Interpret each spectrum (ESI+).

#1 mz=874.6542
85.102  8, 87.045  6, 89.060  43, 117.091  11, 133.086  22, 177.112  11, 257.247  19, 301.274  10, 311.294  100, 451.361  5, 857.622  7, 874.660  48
Low-mass fragments fit 133.086 C6H13O3+, 117.091 C6H13O2+, 89.060 C4H9O2+, 87.045 C4H7O2+, 85.102 C6H13+. No formula scored well. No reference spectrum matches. It comes off at 8.8 min.

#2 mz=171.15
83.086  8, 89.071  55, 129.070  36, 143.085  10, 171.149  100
Low-mass fragments fit 89.071 C3H9N2O+, 83.086 C6H11+. No formula scored well. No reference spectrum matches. It comes off at 4.9 min.

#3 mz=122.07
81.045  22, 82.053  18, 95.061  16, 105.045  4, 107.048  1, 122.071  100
Low-mass fragments fit 105.045 C6H5N2+, 95.061 C5H7N2+, 81.045 C4H5N2+. No formula scored well. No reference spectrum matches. It comes off at 9.5 min.

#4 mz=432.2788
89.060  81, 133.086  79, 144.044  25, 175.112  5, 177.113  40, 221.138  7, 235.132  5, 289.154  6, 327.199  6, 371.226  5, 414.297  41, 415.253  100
Low-mass fragments fit 133.086 C6H13O3+, 89.060 C4H9O2+. No formula scored well. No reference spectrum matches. It comes off at 5.1 min.

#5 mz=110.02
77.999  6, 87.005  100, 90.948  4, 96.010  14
Reads as magnesium adduct ion (MgC2H4N3O+). Confidence 0.92. It comes off at 3.6 min.

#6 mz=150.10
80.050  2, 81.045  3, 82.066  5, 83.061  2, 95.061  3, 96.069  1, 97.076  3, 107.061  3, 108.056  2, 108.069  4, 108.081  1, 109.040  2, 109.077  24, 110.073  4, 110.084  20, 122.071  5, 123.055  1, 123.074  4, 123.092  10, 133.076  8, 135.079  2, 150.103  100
Low-mass fragments fit 97.076 C5H9N2+, 83.061 C4H7N2+, 82.066 C5H8N+. No formula scored well. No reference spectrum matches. It comes off at 9.7 min.

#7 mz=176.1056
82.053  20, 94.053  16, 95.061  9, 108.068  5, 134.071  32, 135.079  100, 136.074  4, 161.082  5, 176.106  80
Low-mass fragments fit 134.071 C7H8N3+. No formula scored well. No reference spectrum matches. It comes off at 9.5 min.

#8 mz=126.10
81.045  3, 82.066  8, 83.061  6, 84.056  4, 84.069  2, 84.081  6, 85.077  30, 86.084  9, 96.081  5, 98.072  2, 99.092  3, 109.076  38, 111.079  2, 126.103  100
No formula scored well. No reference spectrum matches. It comes off at 8.8 min.

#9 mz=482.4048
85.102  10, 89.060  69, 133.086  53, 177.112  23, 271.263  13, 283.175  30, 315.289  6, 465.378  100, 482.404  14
Low-mass fragments fit 133.086 C6H13O3+, 89.060 C4H9O2+, 85.102 C6H13+. No formula scored well. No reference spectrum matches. It comes off at 7.8 min.

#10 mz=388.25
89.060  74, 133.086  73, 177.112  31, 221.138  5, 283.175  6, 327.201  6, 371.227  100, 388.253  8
Low-mass fragments fit 133.086 C6H13O3+, 89.060 C4H9O2+. No formula scored well. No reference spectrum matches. It comes off at 2.8 min.

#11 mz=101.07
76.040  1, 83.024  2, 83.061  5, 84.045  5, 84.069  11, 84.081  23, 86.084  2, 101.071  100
Low-mass fragments fit 84.045 C4H6NO+, 83.061 C4H7N2+. No formula scored well. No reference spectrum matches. It comes off at 8.8 min.

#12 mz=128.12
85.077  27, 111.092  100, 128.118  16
Low-mass fragments fit 111.092 C6H11N2+, 85.077 C4H9N2+. No formula scored well. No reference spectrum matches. It comes off at 8.8 min.

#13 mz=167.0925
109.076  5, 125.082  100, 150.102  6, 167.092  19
Low-mass fragments fit 125.082 C5H9N4+. No formula scored well. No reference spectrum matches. It comes off at 8.8 min.

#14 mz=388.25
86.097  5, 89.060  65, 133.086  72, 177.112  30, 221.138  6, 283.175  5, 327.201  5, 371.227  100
Low-mass fragments fit 133.086 C6H13O3+, 89.060 C4H9O2+, 86.097 C5H12N+. No formula scored well. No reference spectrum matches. It comes off at 3.7 min.

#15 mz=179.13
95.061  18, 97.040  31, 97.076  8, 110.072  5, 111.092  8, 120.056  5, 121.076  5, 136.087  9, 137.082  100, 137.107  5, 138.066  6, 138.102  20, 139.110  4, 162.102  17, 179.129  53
Low-mass fragments fit 162.102 C9H12N3+, 138.102 C7H12N3+, 137.082 C6H9N4+, 136.087 C7H10N3+, 121.076 C7H9N2+, 111.092 C6H11N2+, 97.076 C5H9N2+, 95.061 C5H7N2+. No formula scored well. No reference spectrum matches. It comes off at 9.6 min.

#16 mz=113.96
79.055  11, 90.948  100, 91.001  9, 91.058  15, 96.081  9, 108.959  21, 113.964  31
No formula scored well. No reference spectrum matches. It comes off at 3.0 min.

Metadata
Organism or sample type: Homo sapiens
Mass spectrometer: Q Exactive
Method: Q Exactive
Material: feces
Dataset: AMG SeedGrant
